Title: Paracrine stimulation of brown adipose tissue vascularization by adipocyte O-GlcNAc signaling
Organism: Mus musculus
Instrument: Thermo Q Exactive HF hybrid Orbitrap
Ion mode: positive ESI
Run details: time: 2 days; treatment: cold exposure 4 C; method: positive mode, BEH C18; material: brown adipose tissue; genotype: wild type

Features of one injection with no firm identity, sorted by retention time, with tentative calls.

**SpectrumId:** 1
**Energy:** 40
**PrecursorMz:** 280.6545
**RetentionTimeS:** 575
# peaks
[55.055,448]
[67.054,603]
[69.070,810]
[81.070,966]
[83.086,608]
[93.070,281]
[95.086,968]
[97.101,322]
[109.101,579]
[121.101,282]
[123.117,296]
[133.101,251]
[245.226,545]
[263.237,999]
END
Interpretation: Likely multiply charged ion. This ion alone may not settle the call. Confidence 0.90. The spectrum may be mixed.

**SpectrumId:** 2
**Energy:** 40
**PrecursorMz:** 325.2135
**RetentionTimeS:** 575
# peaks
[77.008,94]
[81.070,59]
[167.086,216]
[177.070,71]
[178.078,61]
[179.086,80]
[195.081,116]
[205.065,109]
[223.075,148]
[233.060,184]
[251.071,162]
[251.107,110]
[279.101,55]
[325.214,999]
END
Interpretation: Composition C20H30NaO2+; not identified further. This ion alone may not settle the call.

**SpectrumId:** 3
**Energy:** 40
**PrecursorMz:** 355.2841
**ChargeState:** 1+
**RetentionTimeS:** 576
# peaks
[67.054,760] (C5H7+)
[69.070,310] (C5H9+)
[81.070,999] (C6H9+)
[83.086,314] (C6H11+)
[93.070,364] (C7H9+)
[95.086,986] (C7H11+)
[107.086,245] (C8H11+)
[109.101,509] (C8H13+)
[121.101,369] (C9H13+)
[123.117,305] (C9H15+)
[133.102,245] (C10H13+)
[245.227,944] (C18H29+ (C3H10O4 lost))
[263.237,929] (C18H31O+ (C3H8O3 lost))
[337.274,547] (C21H37O3+ (H2O lost))
END
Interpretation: Ion C21H39O4+, likely [M+H]+ of C21H38O4; structure open. Confidence 0.97.
